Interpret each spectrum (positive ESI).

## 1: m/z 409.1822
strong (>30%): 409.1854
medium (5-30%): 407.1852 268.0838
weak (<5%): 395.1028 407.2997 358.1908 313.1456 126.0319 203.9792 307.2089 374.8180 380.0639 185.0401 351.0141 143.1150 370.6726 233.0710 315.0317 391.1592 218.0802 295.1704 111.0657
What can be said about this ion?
Ion formula probably C16H34KO9+. Another ion of the same compound would help confirm this. RT = 2.4 min

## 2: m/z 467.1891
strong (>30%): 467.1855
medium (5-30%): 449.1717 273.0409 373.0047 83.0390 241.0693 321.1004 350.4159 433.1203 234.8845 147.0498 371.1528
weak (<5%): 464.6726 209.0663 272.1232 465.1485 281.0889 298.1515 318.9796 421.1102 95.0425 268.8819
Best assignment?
Ion formula probably C21H32NaO10+. Another ion of the same compound would help confirm this. RT = 2.1 min

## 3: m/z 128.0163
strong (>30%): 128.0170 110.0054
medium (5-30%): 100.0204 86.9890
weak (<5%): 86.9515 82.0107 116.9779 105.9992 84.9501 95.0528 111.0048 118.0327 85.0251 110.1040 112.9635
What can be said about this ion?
[M+H]+ of C5H5NOS; best candidate, uncertain: Pyrithione, On1ccccc1=S. Confidence 0.64. RT = 0.2 min.
Possible structures for C5H5NOS [M+H]+ (probability): Pyrithione, On1ccccc1=S 0.64; something else 0.36
Peak assignments: 86.9890: C3H3OS+ loss of C2H3N; 100.0204: C4H6NS+ loss of CO; 110.0054: C5H4NS+ loss of H2O; 128.0170: C5H6NOS+ (precursor)

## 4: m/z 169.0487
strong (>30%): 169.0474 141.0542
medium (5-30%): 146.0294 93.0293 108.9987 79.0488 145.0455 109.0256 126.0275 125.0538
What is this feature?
[M+H]+ of C8H8O4; best candidate, uncertain: 2,6-Dimethoxyquinone, COC1=CC(=O)C=C(OC)C1=O. RT = 2.2 min

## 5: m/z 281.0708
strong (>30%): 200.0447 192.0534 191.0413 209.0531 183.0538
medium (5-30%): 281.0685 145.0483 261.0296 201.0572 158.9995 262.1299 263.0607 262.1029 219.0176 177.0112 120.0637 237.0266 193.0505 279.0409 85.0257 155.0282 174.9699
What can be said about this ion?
Neutral losses: H2O to 263.0607. Fragments with one fitting formula: 120.0637 C4H10NO3+. RT = 0.2 min

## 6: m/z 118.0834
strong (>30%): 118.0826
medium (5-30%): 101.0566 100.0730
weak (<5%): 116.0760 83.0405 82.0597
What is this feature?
Neutral losses: NH3 to 101.0566, H2O to 100.0730. RT = 0.3 min

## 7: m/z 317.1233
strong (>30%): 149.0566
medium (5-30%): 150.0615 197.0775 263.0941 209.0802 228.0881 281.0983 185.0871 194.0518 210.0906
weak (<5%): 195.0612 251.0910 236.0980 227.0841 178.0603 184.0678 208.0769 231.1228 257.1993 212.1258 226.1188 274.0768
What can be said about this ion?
The ion is C14H21O8+. This scan alone may not settle the call. Some main peaks are unassigned, so the spectrum may be mixed. RT = 2.3 min

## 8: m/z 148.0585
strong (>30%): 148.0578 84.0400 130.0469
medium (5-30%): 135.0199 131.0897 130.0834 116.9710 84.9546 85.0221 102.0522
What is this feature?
Ion formula probably C3H11NNaO4+. Another ion of the same compound would help confirm this. Confidence 0.78. RT = 0.3 min.
Peak assignments: 84.0400: C2H7NNaO+ loss of CH2O2 + H2O; 130.0469: C3H9NNaO3+ loss of H2O; 148.0578: C3H11NNaO4+ (precursor)

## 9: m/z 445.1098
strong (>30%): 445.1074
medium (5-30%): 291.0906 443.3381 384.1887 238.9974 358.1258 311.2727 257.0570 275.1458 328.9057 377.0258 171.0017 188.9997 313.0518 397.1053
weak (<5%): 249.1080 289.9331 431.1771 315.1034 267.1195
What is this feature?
The ion is C20H22NaO10+. Another ion of the same compound would help confirm this. RT = 2.1 min

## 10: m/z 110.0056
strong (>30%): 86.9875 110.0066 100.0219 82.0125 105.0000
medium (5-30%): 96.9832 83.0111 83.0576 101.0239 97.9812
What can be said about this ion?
The ion is C5H4NS+. Another ion of the same compound would help confirm this. Some main peaks are unassigned, so the spectrum may be mixed. RT = 0.2 min

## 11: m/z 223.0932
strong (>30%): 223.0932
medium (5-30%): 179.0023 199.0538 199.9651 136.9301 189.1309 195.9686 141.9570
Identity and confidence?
Ion formula probably C10H16NaO4+. This scan alone may not settle the call. RT = 2.1 min

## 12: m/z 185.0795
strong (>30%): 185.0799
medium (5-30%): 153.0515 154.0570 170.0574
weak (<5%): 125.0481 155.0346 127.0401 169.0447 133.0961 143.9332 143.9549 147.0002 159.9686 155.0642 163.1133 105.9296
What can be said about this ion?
Ion formula probably C9H13O4+. Possibly formed in the source. RT = 2.3 min

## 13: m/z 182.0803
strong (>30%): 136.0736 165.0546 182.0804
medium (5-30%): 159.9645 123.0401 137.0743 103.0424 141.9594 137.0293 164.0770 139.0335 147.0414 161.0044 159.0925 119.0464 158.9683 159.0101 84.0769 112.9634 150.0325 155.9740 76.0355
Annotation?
Likely Tyrosine, NC(Cc1ccc(O)cc1)C(=O)O (C9H11NO3, [M+H]+). Class: Carboxylic acids and derivatives. This scan alone may not settle the call. Confidence 0.84. RT = 0.3 min.
Possible structures for C9H11NO3 [M+H]+ (probability): Tyrosine, NC(Cc1ccc(O)cc1)C(=O)O 0.84; something else 0.16
Peak assignments: 136.0736: C8H10NO+ tyrosine immonium; 165.0546: C9H9O3+ loss of NH3; 182.0804: C9H12NO3+ (precursor)

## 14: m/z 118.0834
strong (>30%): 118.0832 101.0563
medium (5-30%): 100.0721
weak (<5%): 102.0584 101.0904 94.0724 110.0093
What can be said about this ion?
Neutral losses: NH3 to 101.0563, H2O to 100.0721. RT = 0.3 min

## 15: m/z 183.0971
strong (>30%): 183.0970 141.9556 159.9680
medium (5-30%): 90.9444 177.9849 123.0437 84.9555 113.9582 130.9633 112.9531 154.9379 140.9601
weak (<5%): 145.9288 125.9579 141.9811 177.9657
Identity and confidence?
Reads as inorganic or metal-containing ion. This scan alone may not settle the call. Confidence 0.78. RT = 1.4 min

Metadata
Organism: Homo sapiens
Mass spectrometer: maXis
Study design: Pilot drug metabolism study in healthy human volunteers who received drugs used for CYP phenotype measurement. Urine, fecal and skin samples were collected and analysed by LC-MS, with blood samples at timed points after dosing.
Clinical group: healthy
Material: feces
Project: DrugMetabolism
